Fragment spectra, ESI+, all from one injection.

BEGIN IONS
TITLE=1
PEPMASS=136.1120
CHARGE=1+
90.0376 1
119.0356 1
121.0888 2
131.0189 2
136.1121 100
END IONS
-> Composition C9H14N+; not identified further. Retention 12.6 min. CE 35.

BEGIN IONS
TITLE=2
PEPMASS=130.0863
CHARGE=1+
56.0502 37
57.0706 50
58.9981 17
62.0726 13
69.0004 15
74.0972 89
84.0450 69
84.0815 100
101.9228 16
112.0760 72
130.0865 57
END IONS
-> Composition C6H12NO2+; not identified further. A better scan would help confirm this. Confidence 0.97. The spectrum may be mixed. Retention 12.4 min. CE 35.
Peak formulas, by exact mass: 56.0502: C3H6N+; 57.0706: C4H9+; 74.0972: C4H12N+; 84.0450: C4H6NO+; 84.0815: C5H10N+; 112.0760: C6H10NO+; 130.0865: C6H12NO2+ (precursor)

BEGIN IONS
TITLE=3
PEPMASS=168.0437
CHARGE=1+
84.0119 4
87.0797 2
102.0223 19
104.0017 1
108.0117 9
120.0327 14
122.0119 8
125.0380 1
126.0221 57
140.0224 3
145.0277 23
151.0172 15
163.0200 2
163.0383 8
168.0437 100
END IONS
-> Tentatively 2-carbamimidamidoethanesulfonic acid, N=C(N)NCCS(=O)(=O)O or a related isomer (C3H9N3O3S, [M+H]+). Confidence 0.52. Retention 12.3 min. CE 35.
Structure candidates for C3H9N3O3S [M+H]+, most likely first: 2-carbamimidamidoethanesulfonic acid, N=C(N)NCCS(=O)(=O)O: 0.14; not listed: 0.86
Peak formulas, by exact mass: 108.0117: C2H6NO2S+; 126.0221: C2H8NO3S+; 151.0172: C3H7N2O3S+; 168.0437: C3H10N3O3S+ (precursor)

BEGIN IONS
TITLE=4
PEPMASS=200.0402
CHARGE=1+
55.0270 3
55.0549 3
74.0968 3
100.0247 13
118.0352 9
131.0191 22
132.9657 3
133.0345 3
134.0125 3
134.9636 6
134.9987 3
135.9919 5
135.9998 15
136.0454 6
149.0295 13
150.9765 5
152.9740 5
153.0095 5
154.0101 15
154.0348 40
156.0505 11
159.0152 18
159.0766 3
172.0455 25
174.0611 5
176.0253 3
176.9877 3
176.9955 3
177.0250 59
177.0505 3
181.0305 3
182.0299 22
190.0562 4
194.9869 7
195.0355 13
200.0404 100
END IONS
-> Mass differences fit H2O to 182.0299, CO to 172.0455, CO2 to 156.0505, CH2O2 to 154.0348. Retention 12.5 min. CE 35.

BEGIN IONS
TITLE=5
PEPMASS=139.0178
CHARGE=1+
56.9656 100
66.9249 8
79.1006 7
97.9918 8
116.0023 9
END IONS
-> Reads as calcium adduct ion (CaC4H7N2O+). A better scan would help confirm this. Confidence 0.91. Retention 12.6 min. CE 35.

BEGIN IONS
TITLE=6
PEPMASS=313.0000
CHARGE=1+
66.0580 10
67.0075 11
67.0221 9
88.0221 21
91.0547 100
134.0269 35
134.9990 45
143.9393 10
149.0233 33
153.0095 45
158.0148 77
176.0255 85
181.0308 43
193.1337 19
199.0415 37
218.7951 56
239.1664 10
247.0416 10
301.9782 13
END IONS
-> By mass alone: 149.0233 C8H5O3+, 91.0547 C7H7+. Retention 12.5 min. CE 35.

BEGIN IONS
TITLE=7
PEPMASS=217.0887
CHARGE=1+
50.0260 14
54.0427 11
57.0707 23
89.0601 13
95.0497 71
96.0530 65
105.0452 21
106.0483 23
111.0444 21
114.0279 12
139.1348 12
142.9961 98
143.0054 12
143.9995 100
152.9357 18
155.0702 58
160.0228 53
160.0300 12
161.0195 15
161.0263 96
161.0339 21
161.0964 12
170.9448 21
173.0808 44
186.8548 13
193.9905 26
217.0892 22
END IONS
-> Mass differences fit C4H8 to 161.0263. By mass alone: 111.0444 C6H7O2+, 95.0497 C6H7O+, 89.0601 C4H9O2+. The spectrum may be mixed. Retention 12.4 min. CE 35.

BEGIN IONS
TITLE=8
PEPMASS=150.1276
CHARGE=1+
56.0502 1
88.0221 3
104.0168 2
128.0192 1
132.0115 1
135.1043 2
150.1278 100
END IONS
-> Tentative composition C10H16N+. Retention 12.4 min. CE 35.

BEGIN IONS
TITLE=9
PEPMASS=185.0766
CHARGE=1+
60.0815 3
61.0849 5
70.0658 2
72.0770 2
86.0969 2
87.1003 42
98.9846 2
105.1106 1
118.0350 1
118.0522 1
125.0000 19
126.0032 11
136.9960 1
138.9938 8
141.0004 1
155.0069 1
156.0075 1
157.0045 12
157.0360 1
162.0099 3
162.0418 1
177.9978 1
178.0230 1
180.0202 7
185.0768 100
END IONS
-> Composition C5H15NO4P+; not identified further. What was isolated is the M+1 isotope of that ion. Retention 12.5 min. CE 35.

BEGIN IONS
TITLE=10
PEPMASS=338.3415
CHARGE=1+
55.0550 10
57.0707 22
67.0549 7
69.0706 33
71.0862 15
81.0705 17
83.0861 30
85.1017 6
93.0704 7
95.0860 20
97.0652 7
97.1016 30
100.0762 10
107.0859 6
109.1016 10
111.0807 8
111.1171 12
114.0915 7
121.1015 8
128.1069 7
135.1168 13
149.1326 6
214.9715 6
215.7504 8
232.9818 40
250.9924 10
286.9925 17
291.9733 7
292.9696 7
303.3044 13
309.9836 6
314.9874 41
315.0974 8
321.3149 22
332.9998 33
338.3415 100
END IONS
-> Composition C22H44NO+; not identified further. Confidence 0.97. Retention 12.5 min. CE 35.
Peak formulas, by exact mass: 55.0550: C4H7+; 57.0707: C4H9+; 67.0549: C5H7+; 69.0706: C5H9+; 71.0862: C5H11+; 81.0705: C6H9+; 83.0861: C6H11+; 85.1017: C6H13+; 93.0704: C7H9+; 95.0860: C7H11+; 97.0652: C6H9O+; 97.1016: C7H13+; 100.0762: C5H10NO+; 107.0859: C8H11+; 109.1016: C8H13+; 111.0807: C7H11O+; 111.1171: C8H15+; 114.0915: C6H12NO+; 121.1015: C9H13+; 128.1069: C7H14NO+; 135.1168: C10H15+; 149.1326: C11H17+; 338.3415: C22H44NO+ (precursor)

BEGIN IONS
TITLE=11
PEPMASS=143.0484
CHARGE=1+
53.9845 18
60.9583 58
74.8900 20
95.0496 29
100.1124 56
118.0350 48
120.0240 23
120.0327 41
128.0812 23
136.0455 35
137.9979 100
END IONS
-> By mass alone: 95.0496 C6H7O+. Retention 12.7 min. CE 35.

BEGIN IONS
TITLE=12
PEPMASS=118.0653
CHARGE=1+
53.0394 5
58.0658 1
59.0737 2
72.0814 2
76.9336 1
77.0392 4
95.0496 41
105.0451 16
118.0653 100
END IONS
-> Tentative composition C8H8N+. Retention 12.5 min. CE 35.

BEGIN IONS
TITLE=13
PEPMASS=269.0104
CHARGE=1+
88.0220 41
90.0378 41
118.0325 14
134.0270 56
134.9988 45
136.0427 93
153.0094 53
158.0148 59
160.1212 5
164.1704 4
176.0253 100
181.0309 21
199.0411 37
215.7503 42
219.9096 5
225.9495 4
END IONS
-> Likely metal adduct ion. Confidence 0.51. Retention 12.7 min. CE 35.

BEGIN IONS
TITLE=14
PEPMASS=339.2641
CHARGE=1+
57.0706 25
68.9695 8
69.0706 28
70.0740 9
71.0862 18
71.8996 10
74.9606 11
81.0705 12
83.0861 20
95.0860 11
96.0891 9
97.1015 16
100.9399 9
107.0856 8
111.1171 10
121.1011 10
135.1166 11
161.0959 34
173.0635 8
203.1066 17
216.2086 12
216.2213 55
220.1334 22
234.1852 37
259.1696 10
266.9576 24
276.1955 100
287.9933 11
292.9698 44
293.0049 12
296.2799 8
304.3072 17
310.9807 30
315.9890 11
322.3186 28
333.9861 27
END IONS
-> Tentative composition C19H35N2O3+. Retention 12.7 min. CE 35.

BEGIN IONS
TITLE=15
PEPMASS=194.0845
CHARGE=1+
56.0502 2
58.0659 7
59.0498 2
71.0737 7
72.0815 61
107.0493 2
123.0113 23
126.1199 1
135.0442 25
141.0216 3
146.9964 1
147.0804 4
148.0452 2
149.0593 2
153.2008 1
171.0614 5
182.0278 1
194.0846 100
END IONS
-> Tentative composition C7H16NO3S+. Confidence 0.77. Retention 12.4 min. CE 35.
Peak formulas, by exact mass: 58.0659: C3H8N+; 72.0815: C4H10N+; 123.0113: C3H7O3S+; 194.0846: C7H16NO3S+ (precursor)

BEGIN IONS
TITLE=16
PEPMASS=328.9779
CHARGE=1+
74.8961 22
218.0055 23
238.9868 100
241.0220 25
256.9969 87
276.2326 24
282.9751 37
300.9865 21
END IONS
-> Likely inorganic or metal-containing ion. A better scan would help confirm this. Confidence 0.78. Retention 12.6 min. CE 35.

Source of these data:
Mass spectrometer: Q Exactive
Preparation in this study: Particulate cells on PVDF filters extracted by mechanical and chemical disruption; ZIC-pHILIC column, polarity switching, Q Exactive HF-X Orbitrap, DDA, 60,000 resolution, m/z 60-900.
Material: standard mix of compounds in water
Method: HILIC positive mode DDA
Run type: standard
Run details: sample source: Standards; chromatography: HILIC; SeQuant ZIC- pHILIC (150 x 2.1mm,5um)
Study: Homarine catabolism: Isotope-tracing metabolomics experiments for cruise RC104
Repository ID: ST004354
